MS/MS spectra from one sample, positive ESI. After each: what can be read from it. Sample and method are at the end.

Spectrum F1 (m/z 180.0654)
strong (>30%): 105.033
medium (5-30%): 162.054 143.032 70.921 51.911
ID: [M+H]+ of C9H9NO3; probably Hippuric acid, O=C(O)CNC(=O)c1ccccc1 or a near isomer. Likely class: Benzene and substituted derivatives. Confidence 0.80. RT = 6 s.
Assigned peaks: 162.054: C9H8NO2+ (H2O lost); 105.033: C7H5O+ (C2H5NO2 lost)
Chance of each structure for C9H9NO3 [M+H]+: 0.45 Hippuric acid, O=C(O)CNC(=O)c1ccccc1; 0.55 other

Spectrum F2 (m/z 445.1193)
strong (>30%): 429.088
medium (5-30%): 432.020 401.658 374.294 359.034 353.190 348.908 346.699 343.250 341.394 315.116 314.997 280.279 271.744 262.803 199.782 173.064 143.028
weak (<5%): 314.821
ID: Likely siloxane background ion. This scan alone may not settle the call. Confidence 0.93. RT = 8 s

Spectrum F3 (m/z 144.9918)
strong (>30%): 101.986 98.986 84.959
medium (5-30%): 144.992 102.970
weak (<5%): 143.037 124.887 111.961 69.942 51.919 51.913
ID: Likely inorganic or metal-containing ion. Confidence 0.80. RT = 52 s

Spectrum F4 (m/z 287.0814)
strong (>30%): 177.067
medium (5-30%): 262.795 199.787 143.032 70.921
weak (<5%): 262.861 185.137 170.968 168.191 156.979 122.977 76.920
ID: Tentative composition C9H21O6P2+. This scan alone may not settle the call. Confidence 0.72. RT = 69 s.
Assigned peaks: 177.067: C7H14O3P+ (C2H7O3P lost)
Chance of each structure for C9H20O6P2 [M+H]+: 0.24 CCC1(COP(C)(=O)OC)COP(C)(=O)OC1; 0.76 other

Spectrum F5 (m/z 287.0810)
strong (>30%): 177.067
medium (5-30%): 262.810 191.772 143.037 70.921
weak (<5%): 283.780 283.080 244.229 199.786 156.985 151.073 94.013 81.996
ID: Tentative composition C9H21O6P2+. This scan alone may not settle the call. Confidence 0.72. RT = 121 s.
Assigned peaks: 177.067: C7H14O3P+ (C2H7O3P lost)
Chance of each structure for C9H20O6P2 [M+H]+: 0.24 CCC1(COP(C)(=O)OC)COP(C)(=O)OC1; 0.76 other

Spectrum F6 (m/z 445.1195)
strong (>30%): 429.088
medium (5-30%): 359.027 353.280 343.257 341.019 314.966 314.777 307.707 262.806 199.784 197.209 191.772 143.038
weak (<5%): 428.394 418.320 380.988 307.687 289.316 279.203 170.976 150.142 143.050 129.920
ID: Likely siloxane background ion. This scan alone may not settle the call. Confidence 0.93. RT = 122 s

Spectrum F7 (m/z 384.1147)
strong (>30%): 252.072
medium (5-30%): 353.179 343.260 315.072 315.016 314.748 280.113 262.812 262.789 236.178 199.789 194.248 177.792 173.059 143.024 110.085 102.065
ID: Likely S-N6-succinyladenosine, O=C(O)CC(Nc1ncnc2c1ncn2C1OC(CO)C(O)C1O)C(=O)O (C14H17N5O8, [M+H]+). Confidence 0.77. RT = 178 s.
Assigned peaks: 252.072: C9H10N5O4+ (C5H8O4 lost); 173.059: C11H9O2+; 102.065: C3H8N3O+
Chance of each structure for C14H17N5O8 [M+H]+: 0.77 S-N6-succinyladenosine, O=C(O)CC(Nc1ncnc2c1ncn2C1OC(CO)C(O)C1O)C(=O)O; 0.23 other

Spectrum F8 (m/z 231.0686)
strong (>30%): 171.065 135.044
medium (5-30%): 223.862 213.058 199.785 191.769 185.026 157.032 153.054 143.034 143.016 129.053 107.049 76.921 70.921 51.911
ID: Tentative composition C10H15O4S+. Confidence 0.56. RT = 189 s.
Assigned peaks: 213.058: C10H13O3S+ (H2O lost); 185.026: C8H9O3S+ (C2H6O lost); 171.065: C8H11O4+ (C2H4S lost); 157.032: C7H9O2S+ (C3H6O2 lost); 153.054: C8H9O3+ (C2H6OS lost); 135.044: C8H7O2+ (C2H8O2S lost); 107.049: C7H7O+ (C3H8O3S lost)

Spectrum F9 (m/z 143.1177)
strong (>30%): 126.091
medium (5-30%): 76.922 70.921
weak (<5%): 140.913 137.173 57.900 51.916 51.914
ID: Ion C7H15N2O+, likely [M+H]+ of C7H14N2O; structure open. Confidence 0.70. RT = 199 s.
Assigned peaks: 126.091: C7H12NO+ (NH3 lost)

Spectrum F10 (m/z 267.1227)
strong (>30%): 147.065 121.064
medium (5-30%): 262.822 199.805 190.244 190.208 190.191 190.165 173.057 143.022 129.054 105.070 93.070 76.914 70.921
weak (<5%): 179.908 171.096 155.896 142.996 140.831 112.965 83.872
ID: Ion C14H19O5+, likely [M+H]+ of C14H18O5; structure open. This scan alone may not settle the call. Confidence 0.76. RT = 572 s.
Assigned peaks: 147.065: C6H11O4+ (C8H8O lost); 142.996: C5H3O5+ (C9H16 lost); 129.054: C6H9O3+ (C8H10O2 lost); 121.064: C8H9O+ (C6H10O4 lost); 105.070: C8H9+ (C6H10O5 lost); 93.070: C7H9+ (C7H10O5 lost)

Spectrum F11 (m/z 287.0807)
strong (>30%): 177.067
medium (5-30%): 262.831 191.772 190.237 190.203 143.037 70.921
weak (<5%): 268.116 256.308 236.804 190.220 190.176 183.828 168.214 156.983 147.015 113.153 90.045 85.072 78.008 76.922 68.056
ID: Ion C9H21O6P2+, likely [M+H]+ of C9H20O6P2; structure open. This scan alone may not settle the call. Confidence 0.70. RT = 579 s.
Assigned peaks: 177.067: C7H14O3P+ (C2H7O3P lost)
Chance of each structure for C9H20O6P2 [M+H]+: 0.24 CCC1(COP(C)(=O)OC)COP(C)(=O)OC1; 0.76 other

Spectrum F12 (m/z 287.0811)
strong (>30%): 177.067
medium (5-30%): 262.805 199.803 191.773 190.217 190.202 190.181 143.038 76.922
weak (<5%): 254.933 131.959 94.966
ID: Tentative composition C9H21O6P2+. This scan alone may not settle the call. Confidence 0.69. RT = 629 s.
Assigned peaks: 177.067: C7H14O3P+ (C2H7O3P lost)
Chance of each structure for C9H20O6P2 [M+H]+: 0.34 CCC1(COP(C)(=O)OC)COP(C)(=O)OC1; 0.66 other

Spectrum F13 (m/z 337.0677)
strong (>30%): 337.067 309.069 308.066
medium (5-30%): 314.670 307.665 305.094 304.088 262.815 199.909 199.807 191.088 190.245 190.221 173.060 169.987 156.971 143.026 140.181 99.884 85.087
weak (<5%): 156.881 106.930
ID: Tentative composition C23H13OS+. RT = 661 s

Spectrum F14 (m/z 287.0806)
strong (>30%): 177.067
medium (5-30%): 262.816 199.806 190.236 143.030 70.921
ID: Tentatively CCC1(COP(C)(=O)OC)COP(C)(=O)OC1 (C9H20O6P2, [M+H]+). This scan alone may not settle the call. Confidence 0.66. RT = 682 s.
Assigned peaks: 177.067: C7H14O3P+ (C2H7O3P lost)
Chance of each structure for C9H20O6P2 [M+H]+: 0.66 CCC1(COP(C)(=O)OC)COP(C)(=O)OC1; 0.34 other

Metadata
Organism: Homo sapiens
Acquired on: LTQ Orbitrap
Material: urine
Time: 60 min
Treatment: blueberry (Vaccinium corymbosum) supplement
Method: positive ionization, DDA, LTQ Orbitrap
Project: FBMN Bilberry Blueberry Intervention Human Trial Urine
